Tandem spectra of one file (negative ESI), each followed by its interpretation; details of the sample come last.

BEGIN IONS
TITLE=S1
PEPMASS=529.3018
293.2122 100 C18H29O3-
253.0928 32 C9H17O8-
59.0138 11 C2H3O2-
195.1390 9 C12H19O2-
71.0138 9 C3H3O2-
89.0245 8 C3H5O3-
101.0244 7 C4H5O3-
223.1338 6 C13H19O3-
275.2014 6 C18H27O2-
294.2165 5
291.1958 5
292.1992 4
113.0242 4
161.0455 3
61.9882 3
END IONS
Tentatively the lipid MGMG 18:3;O (C27H46O10, [M-H]-). Collision energy 27.5.

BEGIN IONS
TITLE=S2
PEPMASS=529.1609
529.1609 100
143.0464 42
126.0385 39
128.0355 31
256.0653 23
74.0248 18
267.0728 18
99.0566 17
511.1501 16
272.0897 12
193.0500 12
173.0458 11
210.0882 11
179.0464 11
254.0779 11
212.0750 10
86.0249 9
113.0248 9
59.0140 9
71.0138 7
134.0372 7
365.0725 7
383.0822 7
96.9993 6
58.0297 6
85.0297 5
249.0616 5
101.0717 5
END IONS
Losses from the precursor: H2O to 511.1501. By mass alone: 173.0458 C7H9O5-, 143.0464 C5H7N2O3-, 128.0355 C5H6NO3-, 113.0248 C5H5O3-, 99.0566 C4H7N2O-, 86.0249 C3H4NO2-, 85.0297 C4H5O2-, 74.0248 C2H4NO2-, 71.0138 C3H3O2-, 59.0140 C2H3O2-, 58.0297 C2H4NO-. Collision energy 27.5.

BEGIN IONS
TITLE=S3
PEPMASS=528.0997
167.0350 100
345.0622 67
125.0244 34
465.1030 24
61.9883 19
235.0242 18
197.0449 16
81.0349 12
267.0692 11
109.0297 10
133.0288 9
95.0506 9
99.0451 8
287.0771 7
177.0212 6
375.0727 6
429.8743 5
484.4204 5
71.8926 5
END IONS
By mass alone: 125.0244 C6H5O3-, 109.0297 C6H5O2-, 99.0451 C5H7O2-, 95.0506 C6H7O-, 81.0349 C5H5O-. Collision energy 27.5.

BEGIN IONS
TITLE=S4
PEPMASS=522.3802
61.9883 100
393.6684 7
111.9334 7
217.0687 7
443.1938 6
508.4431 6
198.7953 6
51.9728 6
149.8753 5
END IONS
Tentative composition C30H52NO6-. Collision energy 27.5.

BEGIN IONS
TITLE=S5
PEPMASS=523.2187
523.2184 100 precursor
361.1656 92 C20H25O6-
59.0138 22 C2H3O2-
165.0557 20 C9H9O3-
71.0138 17 C3H3O2-
122.0374 13 C7H6O2-•
101.0244 12 C4H5O3-
121.0296 11 C7H5O2-
89.0245 8 C3H5O3-
346.1415 8
85.0295 8 C4H5O2-
179.0714 7 C10H11O3-
147.0453 6 C9H7O2-
362.1688 6
113.0247 5 C5H5O3-
343.1548 5 C20H23O5-
109.0296 5 C6H5O2-
83.0139 4 C4H3O2-
73.0296 4
161.0609 3
119.0349 3
END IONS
[M-H]- of C26H36O11; a weak lead is Secoisolariciresinol monoglucoside, COc1cc(CC(CO)C(COC2OC(CO)C(O)C(O)C2O)Cc2ccc(O)c(OC)c2)ccc1O or something close to it. Likely class: Lignan glycosides. Collision energy 27.5.
Chance of each structure for C26H36O11 [M-H]-: Secoisolariciresinol monoglucoside, COc1cc(CC(CO)C(COC2OC(CO)C(O)C(O)C2O)Cc2ccc(O)c(OC)c2)ccc1O 57%; none of these 43%

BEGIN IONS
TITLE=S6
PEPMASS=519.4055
59.0138 100 C2H3O2-
END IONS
Tentative composition C32H55O5-. Collision energy 27.5.

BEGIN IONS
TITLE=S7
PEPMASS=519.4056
59.0138 100 C2H3O2-
70.0107 6
END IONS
Tentative composition C32H55O5-. Collision energy 27.5.

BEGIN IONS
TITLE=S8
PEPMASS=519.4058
59.0138 100 C2H3O2-
96.9601 5
END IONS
Tentative composition C32H55O5-. Collision energy 27.5.

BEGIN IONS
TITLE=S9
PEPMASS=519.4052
59.0138 100 C2H3O2-
END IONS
Tentative composition C32H55O5-. Collision energy 27.5.

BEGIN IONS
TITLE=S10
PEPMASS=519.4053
59.0138 100 C2H3O2-
END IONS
Tentative composition C32H55O5-. Collision energy 27.5.

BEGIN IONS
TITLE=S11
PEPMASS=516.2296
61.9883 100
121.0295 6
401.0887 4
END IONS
Ranked ion formulas (unconfirmed): C20H38NO14- (88% of fragment height); C33H30N3O3- (88% of fragment height). Collision energy 27.5.

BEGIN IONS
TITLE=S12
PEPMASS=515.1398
179.0349 100 C9H7O4-
135.0453 93 C8H7O2-
515.1408 56 precursor
341.0876 28 C15H17O9-
191.0561 26 C7H11O6-
161.0243 9 C9H5O3-
173.0456 4 C7H9O5-
93.0347 4 C6H5O-
85.0294 3
180.0382 3
323.0778 3
111.0453 3
END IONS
[M-H]- of C22H28O14; a weak lead is O=C(C=Cc1ccc(OC2OC(CO)C(O)C(O)C2O)c(O)c1)OC1CC(O)(C(=O)O)CC(O)C1O or something close to it. Collision energy 27.5.
Chance of each structure for C22H28O14 [M-H]-: O=C(C=Cc1ccc(OC2OC(CO)C(O)C(O)C2O)c(O)c1)OC1CC(O)(C(=O)O)CC(O)C1O 9%; 4-O-(4-O-glucopyranosylcaffeoyl)quinic acid, O=C(C=Cc1ccc(OC2OC(CO)C(O)C(O)C2O)c(O)c1)OC1C(O)CC(O)(C(=O)O)CC1O 9%; none of these 82%

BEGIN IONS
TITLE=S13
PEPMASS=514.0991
61.9883 100
341.0665 17 C18H13O7-
451.1036 15
177.0195 7 C9H5O4-
189.0198 5
109.0296 5 C6H5O2-
299.0556 3
END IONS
Tentative composition C24H20NO12-. Collision energy 27.5.

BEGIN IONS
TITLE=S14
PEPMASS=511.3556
475.3791 100 C30H51O4- (HCl lost)
511.3528 11 precursor
59.0136 7 C2H3O2-
61.9883 6
476.3807 5
55.0058 4
234.8066 4
END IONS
Tentative composition C30H52ClO4-. Collision energy 27.5.

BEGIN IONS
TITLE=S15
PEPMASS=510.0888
327.0507 100 C17H11O7-
357.0616 44 C18H13O8-
447.0928 43
297.0402 21 C16H9O6-
285.0403 16 C15H9O6-
299.0557 14 C16H11O6-
133.0295 12 C8H5O2-
284.0321 10
298.0478 10
61.9883 8
328.0540 6
369.0616 5 C19H13O8-
339.0504 4
163.0398 3
358.0660 3
END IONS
Tentative composition C21H20NO14-. Collision energy 27.5.

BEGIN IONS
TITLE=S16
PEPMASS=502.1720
132.0303 100 C4H6NO4-
88.0404 31 C3H6NO2-
115.0038 11 C4H3O4-
369.1337 10
370.1377 8
71.0139 8 C3H3O2-
59.0138 6 C2H3O2-
END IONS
Tentative composition C25H28NO10-. Collision energy 27.5.

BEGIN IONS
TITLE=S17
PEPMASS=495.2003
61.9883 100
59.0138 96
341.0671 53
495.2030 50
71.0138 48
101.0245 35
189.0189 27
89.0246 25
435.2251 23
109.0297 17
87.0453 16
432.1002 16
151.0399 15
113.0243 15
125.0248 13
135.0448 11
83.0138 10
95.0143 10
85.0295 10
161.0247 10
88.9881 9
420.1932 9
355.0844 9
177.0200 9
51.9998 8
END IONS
By mass alone: 151.0399 C8H7O3-, 125.0248 C6H5O3-, 113.0243 C5H5O3-, 109.0297 C6H5O2-, 101.0245 C4H5O3-, 95.0143 C5H3O2-, 89.0246 C3H5O3-, 87.0453 C4H7O2-, 85.0295 C4H5O2-, 83.0138 C4H3O2-, 71.0138 C3H3O2-, 59.0138 C2H3O2-. Collision energy 27.5.

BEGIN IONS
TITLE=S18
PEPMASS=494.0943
431.0980 100
59.0138 82 C2H3O2-
61.9883 50
284.0325 42 C15H8O6-•
311.0560 39 C17H11O6-
285.0399 28
283.0617 21 C16H11O5-
71.0138 21 C3H3O2-
432.1023 11
101.0244 10 C4H5O3-
341.0664 10 C18H13O7-
135.0454 9 C8H7O2-
89.0247 8 C3H5O3-
85.0296 7 C4H5O2-
117.0345 7 C8H5O-
173.0454 7 C7H9O5-
284.0615 6
87.0092 5 C3H3O3-
374.2278 5
189.0187 4
109.0294 4 C6H5O2-
123.0455 4 C7H7O2-
332.2543 4
113.0245 4 C5H5O3-
281.0464 4 C16H9O5-
83.0138 4
60.0172 4
149.0228 3
END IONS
Tentative composition C21H20NO13-. Collision energy 27.5.

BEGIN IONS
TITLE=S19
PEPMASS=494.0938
431.0979 100
311.0561 72 C17H11O6-
283.0612 51 C16H11O5-
61.9883 28
117.0349 8 C8H5O-
341.0667 7 C18H13O7-
284.0656 6
312.0595 6
432.1019 5
293.0445 4
149.0244 4
229.1311 4
163.0399 3
121.0294 3
161.0241 3
END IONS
Tentative composition C21H20NO13-. Collision energy 27.5.

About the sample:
Study organism: Tamarindus indica
Instrument: Q Exactive
Project: Reference metabolome of Tamarindus indica, several tissues, redundant spectra removed
